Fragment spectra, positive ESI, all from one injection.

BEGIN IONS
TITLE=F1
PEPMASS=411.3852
395.3719 238
213.1657 81
201.1658 82 C15H21+
199.1499 100
173.1352 172
161.1330 141 C12H17+
159.1188 420 C12H15+
149.1342 84 C11H17+
145.1029 143 C11H13+
135.1177 78 C10H15+
133.1025 125 C10H13+
131.0885 65
121.1013 70 C9H13+
110.1057 95
109.1027 999 C8H13+
107.0869 84 C8H11+
105.0714 89 C8H9+
95.0879 114
END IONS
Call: C26H51O3+; most likely C26H50O3 as [M+H]+. No structure assigned. This scan alone may not settle the call. Confidence 0.85. Observed at 9.3 min.

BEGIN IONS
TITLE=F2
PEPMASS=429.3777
429.3777 999 precursor
412.3687 86
411.3655 285 C29H47O+ loss of H2O
393.3566 109 C29H45+ loss of 2 H2O
271.2086 49 C19H27O+
253.1974 54
211.1497 46 C16H19+
175.1136 175 C12H15O+
173.1336 56 C13H17+
163.1128 56 C11H15O+
159.1189 99 C12H15+
157.1034 73 C12H13+
147.1179 72 C11H15+
135.1190 46 C10H15+
133.1025 48 C10H13+
109.1023 47 C8H13+
95.0873 78 C7H11+
81.0719 64 C6H9+
END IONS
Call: C29H49O2+; most likely C29H48O2 as [M+H]+. No structure assigned. Likely class: Steroids and steroid derivatives. This scan alone may not settle the call. Confidence 0.83. Observed at 9.4 min.
Structure candidates for C29H48O2 [M+H]+, most likely first: CCC(CCC(C)C1CCC2C3C(=O)C=C4CC(O)CCC4(C)C3CCC12C)C(C)C 27%; CCC(CCC(C)C1CCC2C3C(C=O)=C4CC(O)CCC4(C)C3CCC12C)C(C)C 8%; Stigmastane-3,6-dione, CCC(CCC(C)C1CCC2C3CC(=O)C4CC(=O)CCC4(C)C3CCC12C)C(C)C 4%; CCC(CCC(C)C1CCC2C3C(=O)C(=O)C4CCCCC4(C)C3CCC12C)C(C)C 3%; something else 58%

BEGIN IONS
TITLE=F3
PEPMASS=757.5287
757.5294 999 precursor
755.5714 18
737.5042 20
680.4696 14
679.4730 26
621.4236 33
563.3841 38
506.3455 14
505.3399 35
447.2982 43
389.2546 38
331.2136 14
233.1768 14
186.1257 29 C11H17NNa+
184.0754 21
175.1343 29
157.1047 13
117.0920 45 C6H13O2+
END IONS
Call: Ion formula probably C42H75N2NaO6P+. This ion alone may not settle the call. Confidence 0.87. Observed at 9.4 min.

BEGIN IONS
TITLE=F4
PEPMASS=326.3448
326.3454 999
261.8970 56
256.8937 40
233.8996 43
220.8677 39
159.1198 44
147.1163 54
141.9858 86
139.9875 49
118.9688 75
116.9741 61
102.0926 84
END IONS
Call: Ion formula probably C21H44NO+. This scan alone may not settle the call. Observed at 9.5 min.

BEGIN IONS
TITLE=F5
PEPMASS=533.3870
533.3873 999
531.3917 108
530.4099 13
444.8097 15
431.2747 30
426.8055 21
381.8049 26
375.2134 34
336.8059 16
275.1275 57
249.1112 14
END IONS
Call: Ion formula probably C30H54NaO6+. This ion alone may not settle the call. Observed at 9.5 min.

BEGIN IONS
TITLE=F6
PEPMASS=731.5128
731.5025 166
729.5276 153
729.4644 128
728.4995 107
591.3809 132 C29H61KO7P+
533.3386 150 C26H55KO6P+
475.2906 197
417.2484 362
399.2410 110
359.2069 107
262.2546 107 C18H32N+
233.1784 108
203.1301 143
184.0748 999
157.1223 156 C9H17O2+
117.0918 263 C6H13O2+
115.0750 188 C6H11O2+
87.0452 607 C4H7O2+
END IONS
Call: Tentatively the lipid PE-Cer 35:0;O3 (C37H77N2O7P, [M+K]+). This ion alone may not settle the call. Confidence 0.56. Observed at 9.6 min.

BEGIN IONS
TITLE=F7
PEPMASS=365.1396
365.1410 999 precursor
349.2062 36
243.1005 106
163.0779 24
105.0340 47 C7H5O+
END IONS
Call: Ion formula probably C20H22NaO5+. This scan alone may not settle the call. Confidence 0.72. Observed at 9.6 min.

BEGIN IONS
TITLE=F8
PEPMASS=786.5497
786.5499 999 precursor
737.5081 30
679.4701 29
621.4255 27
564.3829 13
563.3804 41
505.3406 58
447.2983 54 C25H45NaO3P+
389.2549 44
331.2135 12
313.2001 12
233.1748 18 C12H25O4+
186.1260 27 C11H17NNa+
184.0767 17 C12H10NO+
175.1356 28
157.1209 12
157.1058 16
117.0927 40 C6H13O2+
END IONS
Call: Tentatively the lipid PC O-36:6 (C44H78NO7P, [M+Na]+). This ion alone may not settle the call. Confidence 0.65. Observed at 9.6 min.

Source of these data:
Sample origin: Homo sapiens
Mass spectrometer: maXis
Preparation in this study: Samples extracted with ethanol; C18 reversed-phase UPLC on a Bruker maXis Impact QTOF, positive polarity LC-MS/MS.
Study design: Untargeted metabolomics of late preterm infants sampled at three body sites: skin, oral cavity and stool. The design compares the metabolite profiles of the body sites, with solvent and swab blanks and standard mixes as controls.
Method: C18 RP-UPLC maXis Impact positive mode
Material: feces
Clinical group: healthy late preterm infant
Tags: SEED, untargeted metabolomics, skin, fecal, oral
